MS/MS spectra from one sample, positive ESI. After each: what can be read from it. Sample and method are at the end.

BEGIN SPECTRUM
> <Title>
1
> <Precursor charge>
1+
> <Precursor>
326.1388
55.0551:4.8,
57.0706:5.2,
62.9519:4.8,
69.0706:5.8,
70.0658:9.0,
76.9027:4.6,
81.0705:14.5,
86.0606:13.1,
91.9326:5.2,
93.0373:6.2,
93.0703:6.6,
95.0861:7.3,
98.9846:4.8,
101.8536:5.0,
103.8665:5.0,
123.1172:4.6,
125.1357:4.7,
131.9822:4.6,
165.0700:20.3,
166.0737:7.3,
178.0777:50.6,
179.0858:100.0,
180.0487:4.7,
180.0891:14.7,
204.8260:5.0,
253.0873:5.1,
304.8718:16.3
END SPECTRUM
C19H20NO4+; most likely C19H19NO4 as [M+H]+. No structure assigned. (p = 0.76). Elutes at 9.9 min. Energy setting: 55.
Peaks: 253.0873 C16H13O3+ (loss of C3H7NO) | 179.0858 C14H11+ | 178.0777 C14H10+• | 165.0700 C13H9+ | 123.1172 C9H15+ | 95.0861 C7H11+ | 93.0703 C7H9+ | 86.0606 C4H8NO+ | 81.0705 C6H9+ | 70.0658 C4H8N+ | 69.0706 C5H9+ | 57.0706 C4H9+ | 55.0551 C4H7+
Candidates for C19H19NO4 [M+H]+, with the chance of each: Fmoc-GABA-OH, O=C(O)CCCNC(=O)OCC1c2ccccc2-c2ccccc21 (9%) | CC(CNC(=O)OCC1c2ccccc2-c2ccccc21)C(=O)O (6%) | not listed (85%)

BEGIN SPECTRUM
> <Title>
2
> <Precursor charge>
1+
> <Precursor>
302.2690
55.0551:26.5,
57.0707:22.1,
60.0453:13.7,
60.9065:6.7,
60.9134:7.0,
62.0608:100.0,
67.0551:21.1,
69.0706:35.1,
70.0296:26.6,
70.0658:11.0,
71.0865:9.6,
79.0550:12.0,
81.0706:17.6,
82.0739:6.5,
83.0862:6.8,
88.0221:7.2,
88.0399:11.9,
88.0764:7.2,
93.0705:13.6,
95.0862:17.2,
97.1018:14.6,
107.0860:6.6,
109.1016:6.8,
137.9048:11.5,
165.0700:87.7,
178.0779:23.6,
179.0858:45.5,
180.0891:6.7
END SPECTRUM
C17H36NO3+; most likely C17H35NO3 as [M+H]+. No structure assigned. (p = 0.78). Elutes at 9.9 min. Energy setting: 55.
Peaks: 109.1016 C8H13+ | 107.0860 C8H11+ | 97.1018 C7H13+ | 95.0862 C7H11+ | 93.0705 C7H9+ | 88.0764 C4H10NO+ | 88.0399 C3H6NO2+ | 83.0862 C6H11+ | 81.0706 C6H9+ | 79.0550 C6H7+ | 71.0865 C5H11+ | 70.0658 C4H8N+ | 70.0296 C3H4NO+ | 69.0706 C5H9+ | 67.0551 C5H7+ | 62.0608 C2H8NO+ | 60.0453 C2H6NO+ | 57.0707 C4H9+ | 55.0551 C4H7+
Candidates for C17H35NO3 [M+H]+, with the chance of each: CCCCCCCCCCCCC(O)CC(=O)NCCO (in silico) (12%) | not listed (88%)

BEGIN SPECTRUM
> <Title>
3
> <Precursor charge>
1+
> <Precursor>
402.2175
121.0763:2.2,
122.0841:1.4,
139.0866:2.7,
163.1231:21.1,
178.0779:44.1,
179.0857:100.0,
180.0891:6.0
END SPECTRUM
Best ion formula, uncertain: C25H28N3O2+. (p = 0.66). Elutes at 9.9 min. Energy setting: 55.
Peaks: 179.0857 C14H11+ | 178.0779 C14H10+• | 163.1231 C10H15N2+

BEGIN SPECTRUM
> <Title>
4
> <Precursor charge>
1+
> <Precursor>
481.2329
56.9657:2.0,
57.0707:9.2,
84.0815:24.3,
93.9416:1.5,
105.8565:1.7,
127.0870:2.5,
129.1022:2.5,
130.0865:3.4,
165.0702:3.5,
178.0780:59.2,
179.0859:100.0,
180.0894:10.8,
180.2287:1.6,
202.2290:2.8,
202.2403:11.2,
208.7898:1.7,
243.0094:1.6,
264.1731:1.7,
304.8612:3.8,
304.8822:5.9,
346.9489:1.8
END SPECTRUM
Tentatively CC1CC1COC(=O)NCCCCC(NC(=O)OCC1c2ccccc2-c2ccccc21)C(=O)O or a related isomer (C27H32N2O6, [M+H]+). (p = 0.51). Elutes at 10.0 min. Energy setting: 55.
Peaks: 179.0859 C14H11+ | 178.0780 C14H10+• | 84.0815 C5H10N+ | 57.0707 C4H9+

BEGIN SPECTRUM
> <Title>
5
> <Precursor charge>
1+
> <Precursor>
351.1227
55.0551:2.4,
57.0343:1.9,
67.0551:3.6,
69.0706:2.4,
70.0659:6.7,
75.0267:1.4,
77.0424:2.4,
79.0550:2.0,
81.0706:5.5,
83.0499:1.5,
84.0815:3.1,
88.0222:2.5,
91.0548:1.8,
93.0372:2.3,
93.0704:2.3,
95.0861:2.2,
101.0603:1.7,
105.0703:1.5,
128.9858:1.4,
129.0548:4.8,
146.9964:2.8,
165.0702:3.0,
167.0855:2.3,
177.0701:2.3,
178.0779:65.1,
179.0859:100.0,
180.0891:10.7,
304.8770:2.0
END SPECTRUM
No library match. No formula scored well. By mass alone: 81.0706 C6H9+, 70.0659 C4H8N+. Elutes at 10.0 min. Energy setting: 55.

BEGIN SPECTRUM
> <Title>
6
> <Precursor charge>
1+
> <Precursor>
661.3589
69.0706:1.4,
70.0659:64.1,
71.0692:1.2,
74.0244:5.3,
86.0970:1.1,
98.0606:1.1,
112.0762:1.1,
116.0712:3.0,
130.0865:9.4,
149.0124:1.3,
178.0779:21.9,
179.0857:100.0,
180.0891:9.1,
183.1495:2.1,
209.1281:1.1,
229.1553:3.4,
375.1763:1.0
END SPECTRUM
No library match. No formula scored well. By mass alone: 130.0865 C6H12NO2+, 74.0244 C2H4NO2+, 70.0659 C4H8N+. Elutes at 10.0 min. Energy setting: 55.

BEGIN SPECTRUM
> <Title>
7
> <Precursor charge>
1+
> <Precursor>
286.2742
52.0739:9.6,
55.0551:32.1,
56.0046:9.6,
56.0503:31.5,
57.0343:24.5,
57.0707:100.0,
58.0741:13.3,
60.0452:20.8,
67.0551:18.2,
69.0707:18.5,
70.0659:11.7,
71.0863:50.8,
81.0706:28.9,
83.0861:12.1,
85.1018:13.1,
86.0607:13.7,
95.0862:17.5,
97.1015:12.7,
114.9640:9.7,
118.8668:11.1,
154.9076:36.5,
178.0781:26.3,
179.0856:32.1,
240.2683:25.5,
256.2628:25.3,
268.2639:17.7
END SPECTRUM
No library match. No formula scored well. Neutral losses: H2O to 268.2639. By mass alone: 97.1015 C7H13+, 86.0607 C4H8NO+, 85.1018 C6H13+, 83.0861 C6H11+, 81.0706 C6H9+, 71.0863 C5H11+, 70.0659 C4H8N+, 69.0707 C5H9+, 67.0551 C5H7+, 60.0452 C2H6NO+. Elutes at 10.0 min. Energy setting: 55.

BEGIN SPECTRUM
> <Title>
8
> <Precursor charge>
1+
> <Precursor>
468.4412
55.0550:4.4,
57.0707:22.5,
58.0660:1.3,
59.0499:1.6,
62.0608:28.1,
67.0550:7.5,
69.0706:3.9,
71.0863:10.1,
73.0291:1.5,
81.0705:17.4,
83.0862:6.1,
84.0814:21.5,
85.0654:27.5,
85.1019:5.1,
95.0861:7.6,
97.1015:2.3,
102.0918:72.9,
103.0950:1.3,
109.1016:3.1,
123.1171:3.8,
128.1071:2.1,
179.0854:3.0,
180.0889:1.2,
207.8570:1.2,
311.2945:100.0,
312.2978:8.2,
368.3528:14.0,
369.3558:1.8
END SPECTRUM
C29H58NO3+; most likely C29H57NO3 as [M+H]+. No structure assigned. (p = 0.75). Elutes at 10.0 min. Energy setting: 55.
Peaks: 102.0918 C5H12NO+ | 95.0861 C7H11+ | 85.1019 C6H13+ | 85.0654 C5H9O+ | 84.0814 C5H10N+ | 83.0862 C6H11+ | 81.0705 C6H9+ | 71.0863 C5H11+ | 67.0550 C5H7+ | 62.0608 C2H8NO+ | 57.0707 C4H9+ | 55.0550 C4H7+

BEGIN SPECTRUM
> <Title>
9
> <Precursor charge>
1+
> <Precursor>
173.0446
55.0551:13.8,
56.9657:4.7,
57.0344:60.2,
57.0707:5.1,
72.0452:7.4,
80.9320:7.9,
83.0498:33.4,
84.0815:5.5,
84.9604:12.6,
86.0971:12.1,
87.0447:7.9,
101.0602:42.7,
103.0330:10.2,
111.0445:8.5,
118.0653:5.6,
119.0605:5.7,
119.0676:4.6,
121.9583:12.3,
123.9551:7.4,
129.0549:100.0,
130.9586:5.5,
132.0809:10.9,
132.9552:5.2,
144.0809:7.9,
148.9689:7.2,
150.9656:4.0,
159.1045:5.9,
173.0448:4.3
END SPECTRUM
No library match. No formula scored well. Neutral losses: CO2 to 129.0549. By mass alone: 129.0549 C6H9O3+, 118.0653 C8H8N+, 111.0445 C6H7O2+, 101.0602 C5H9O2+, 87.0447 C4H7O2+, 83.0498 C5H7O+. Elutes at 10.1 min. Energy setting: 55.

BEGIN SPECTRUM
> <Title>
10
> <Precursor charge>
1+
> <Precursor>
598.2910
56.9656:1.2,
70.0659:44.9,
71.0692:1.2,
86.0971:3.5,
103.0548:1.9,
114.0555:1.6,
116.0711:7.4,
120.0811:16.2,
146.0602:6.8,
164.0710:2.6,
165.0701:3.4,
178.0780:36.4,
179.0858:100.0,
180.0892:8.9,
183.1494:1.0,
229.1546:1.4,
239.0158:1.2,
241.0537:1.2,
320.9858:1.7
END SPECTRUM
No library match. No formula scored well. By mass alone: 120.0811 C8H10N+, 116.0711 C5H10NO2+, 70.0659 C4H8N+. Elutes at 10.1 min. Energy setting: 55.

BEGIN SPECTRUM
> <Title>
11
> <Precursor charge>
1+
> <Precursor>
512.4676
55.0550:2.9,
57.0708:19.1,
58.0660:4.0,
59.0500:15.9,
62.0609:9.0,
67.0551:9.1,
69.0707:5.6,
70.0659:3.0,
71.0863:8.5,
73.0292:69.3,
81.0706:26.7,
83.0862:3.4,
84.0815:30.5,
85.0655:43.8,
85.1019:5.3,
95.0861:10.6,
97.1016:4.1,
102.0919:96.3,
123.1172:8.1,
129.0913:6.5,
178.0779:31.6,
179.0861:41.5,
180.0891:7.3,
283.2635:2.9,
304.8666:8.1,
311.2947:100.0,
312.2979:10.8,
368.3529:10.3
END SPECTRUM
Best ion formula, uncertain: C31H62NO4+. (p = 0.76). Elutes at 10.1 min. Energy setting: 55.
Peaks: 368.3529 C23H46NO2+ | 129.0913 C7H13O2+ | 123.1172 C9H15+ | 102.0919 C5H12NO+ | 97.1016 C7H13+ | 95.0861 C7H11+ | 85.1019 C6H13+ | 85.0655 C5H9O+ | 84.0815 C5H10N+ | 81.0706 C6H9+ | 73.0292 C3H5O2+ | 71.0863 C5H11+ | 69.0707 C5H9+ | 67.0551 C5H7+ | 62.0609 C2H8NO+ | 59.0500 C3H7O+ | 57.0708 C4H9+

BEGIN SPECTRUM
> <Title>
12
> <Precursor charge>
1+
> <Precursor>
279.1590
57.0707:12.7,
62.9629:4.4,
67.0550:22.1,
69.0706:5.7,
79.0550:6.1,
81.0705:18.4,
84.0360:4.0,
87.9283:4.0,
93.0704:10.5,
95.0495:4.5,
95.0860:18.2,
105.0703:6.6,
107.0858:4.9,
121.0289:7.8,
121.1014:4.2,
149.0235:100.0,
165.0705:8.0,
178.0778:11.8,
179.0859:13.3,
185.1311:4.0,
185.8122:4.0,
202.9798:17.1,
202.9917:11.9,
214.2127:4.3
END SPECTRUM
C16H23O4+; most likely C16H22O4 as [M+H]+. No structure assigned. This scan alone may not settle the call. (p = 0.85). Elutes at 10.1 min. Energy setting: 55.
Peaks: 179.0859 C14H11+ | 178.0778 C14H10+• | 165.0705 C13H9+ | 149.0235 C8H5O3+ | 121.1014 C9H13+ | 121.0289 C7H5O2+ | 107.0858 C8H11+ | 105.0703 C8H9+ | 95.0860 C7H11+ | 95.0495 C6H7O+ | 93.0704 C7H9+ | 81.0705 C6H9+ | 79.0550 C6H7+ | 69.0706 C5H9+ | 67.0550 C5H7+ | 57.0707 C4H9+

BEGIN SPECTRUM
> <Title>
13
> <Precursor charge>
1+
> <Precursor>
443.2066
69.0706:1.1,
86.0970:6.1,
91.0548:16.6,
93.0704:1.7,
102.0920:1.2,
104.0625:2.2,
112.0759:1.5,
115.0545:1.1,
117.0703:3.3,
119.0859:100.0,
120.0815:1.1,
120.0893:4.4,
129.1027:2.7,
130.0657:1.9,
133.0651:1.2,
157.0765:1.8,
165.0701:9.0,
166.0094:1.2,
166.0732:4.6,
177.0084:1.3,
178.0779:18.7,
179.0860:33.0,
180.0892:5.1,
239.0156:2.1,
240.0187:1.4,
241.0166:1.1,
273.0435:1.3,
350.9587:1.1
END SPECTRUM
Best ion formula, uncertain: C25H31O7+. (p = 0.66). Elutes at 10.1 min. Energy setting: 55.
Peaks: 179.0860 C14H11+ | 178.0779 C14H10+• | 165.0701 C13H9+ | 119.0859 C9H11+ | 91.0548 C7H7+

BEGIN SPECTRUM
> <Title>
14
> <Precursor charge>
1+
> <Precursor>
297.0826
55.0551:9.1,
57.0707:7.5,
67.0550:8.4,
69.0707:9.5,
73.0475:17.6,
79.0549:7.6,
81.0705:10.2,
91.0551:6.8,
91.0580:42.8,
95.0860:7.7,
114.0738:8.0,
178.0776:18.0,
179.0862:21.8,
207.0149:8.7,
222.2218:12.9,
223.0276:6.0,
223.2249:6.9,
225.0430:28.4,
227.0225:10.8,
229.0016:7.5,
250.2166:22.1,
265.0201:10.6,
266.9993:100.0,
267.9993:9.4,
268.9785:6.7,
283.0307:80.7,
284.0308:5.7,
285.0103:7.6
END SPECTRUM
Reads as siloxane background ion. This scan alone may not settle the call. (p = 0.93). Elutes at 10.1 min. Energy setting: 55.

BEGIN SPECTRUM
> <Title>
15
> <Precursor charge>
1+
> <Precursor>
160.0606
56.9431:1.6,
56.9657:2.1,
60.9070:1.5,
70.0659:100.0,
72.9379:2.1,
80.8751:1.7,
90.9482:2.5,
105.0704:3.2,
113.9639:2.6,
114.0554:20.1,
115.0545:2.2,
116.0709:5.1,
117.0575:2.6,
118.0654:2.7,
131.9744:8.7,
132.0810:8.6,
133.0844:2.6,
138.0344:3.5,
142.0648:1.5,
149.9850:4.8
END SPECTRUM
Best ion formula, uncertain: C6H10NO4+. The call may need more than this one scan. (p = 0.82). Elutes at 10.1 min. Energy setting: 55.
Peaks: 116.0709 C5H10NO2+ (loss of CO2) | 114.0554 C5H8NO2+ (loss of CH2O2) | 70.0659 C4H8N+ (loss of C2H2O4)
Candidates for C6H9NO4 [M+H]+, with the chance of each: pyrrolidine-1,2-dicarboxylic acid, O=C(O)C1CCCN1C(=O)O (40%) | not listed (60%)

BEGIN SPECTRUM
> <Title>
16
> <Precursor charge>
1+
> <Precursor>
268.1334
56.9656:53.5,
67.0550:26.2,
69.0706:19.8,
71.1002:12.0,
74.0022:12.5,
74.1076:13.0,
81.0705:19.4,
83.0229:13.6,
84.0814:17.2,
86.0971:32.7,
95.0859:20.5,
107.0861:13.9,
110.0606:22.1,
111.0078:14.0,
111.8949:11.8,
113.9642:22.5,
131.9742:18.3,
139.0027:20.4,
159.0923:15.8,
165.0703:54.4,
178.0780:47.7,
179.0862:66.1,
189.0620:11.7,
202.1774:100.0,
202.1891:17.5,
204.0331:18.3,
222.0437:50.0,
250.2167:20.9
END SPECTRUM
Best ion formula, uncertain: C17H18NO2+. Some main peaks are unassigned, so the spectrum may be mixed. Elutes at 10.1 min. Energy setting: 55.

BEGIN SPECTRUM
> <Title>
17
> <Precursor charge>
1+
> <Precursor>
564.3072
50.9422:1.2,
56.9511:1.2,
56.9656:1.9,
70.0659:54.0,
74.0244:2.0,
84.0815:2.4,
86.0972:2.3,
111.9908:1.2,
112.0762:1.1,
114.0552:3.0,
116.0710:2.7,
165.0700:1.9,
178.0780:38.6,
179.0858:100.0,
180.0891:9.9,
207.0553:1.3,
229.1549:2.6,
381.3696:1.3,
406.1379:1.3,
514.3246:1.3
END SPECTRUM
Best ion formula, uncertain: C32H42N3O6+. (p = 0.84). Elutes at 10.1 min. Energy setting: 55.
Peaks: 179.0858 C14H11+ | 178.0780 C14H10+• | 70.0659 C4H8N+

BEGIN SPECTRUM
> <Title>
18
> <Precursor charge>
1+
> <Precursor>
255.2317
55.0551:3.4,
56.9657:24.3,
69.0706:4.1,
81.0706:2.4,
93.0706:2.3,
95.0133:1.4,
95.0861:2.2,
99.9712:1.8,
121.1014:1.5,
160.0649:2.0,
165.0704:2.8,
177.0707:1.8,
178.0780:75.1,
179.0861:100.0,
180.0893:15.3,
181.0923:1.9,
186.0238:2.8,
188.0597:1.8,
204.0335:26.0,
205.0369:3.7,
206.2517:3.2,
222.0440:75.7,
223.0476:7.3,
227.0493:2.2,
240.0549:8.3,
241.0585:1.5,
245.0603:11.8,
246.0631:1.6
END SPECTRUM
Best ion formula, uncertain: C16H31O2+. Another ion of the same compound would help confirm this. Some main peaks are unassigned, so the spectrum may be mixed. Elutes at 10.1 min. Energy setting: 55.

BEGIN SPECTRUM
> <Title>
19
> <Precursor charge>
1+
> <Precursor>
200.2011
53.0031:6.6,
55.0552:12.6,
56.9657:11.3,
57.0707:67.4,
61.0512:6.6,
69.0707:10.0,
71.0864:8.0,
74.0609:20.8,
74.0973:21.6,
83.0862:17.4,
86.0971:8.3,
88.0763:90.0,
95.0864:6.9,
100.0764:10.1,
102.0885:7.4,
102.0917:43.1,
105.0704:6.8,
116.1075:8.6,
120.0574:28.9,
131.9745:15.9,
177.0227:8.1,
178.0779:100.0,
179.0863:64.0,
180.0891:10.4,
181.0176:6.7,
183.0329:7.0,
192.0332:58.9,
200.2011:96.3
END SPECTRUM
C12H26NO+; most likely C12H25NO as [M+H]+. No structure assigned. (p = 0.89). Elutes at 10.1 min. Energy setting: 55.
Peaks: 200.2011 precursor | 116.1075 C6H14NO+ (loss of C6H12) | 102.0917 C5H12NO+ (loss of C7H14) | 100.0764 C5H10NO+ | 95.0864 C7H11+ | 88.0763 C4H10NO+ | 86.0971 C5H12N+ | 83.0862 C6H11+ | 74.0973 C4H12N+ | 74.0609 C3H8NO+ | 71.0864 C5H11+ | 69.0707 C5H9+ | 57.0707 C4H9+ | 55.0552 C4H7+
Candidates for C12H25NO [M+H]+, with the chance of each: Dodecanamide, CCCCCCCCCCCC(N)=O (17%) | not listed (83%)

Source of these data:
Sample origin: Bacteroides fragilis
MS platform: Thermo Q-Exactive HF
Method: Fmoc-derivatization-LC-HRMS
Material: microbial cells
Treatment: 13C-labelled inulin tracer
Strain: ATCC 25285
Time: 24 h
Study: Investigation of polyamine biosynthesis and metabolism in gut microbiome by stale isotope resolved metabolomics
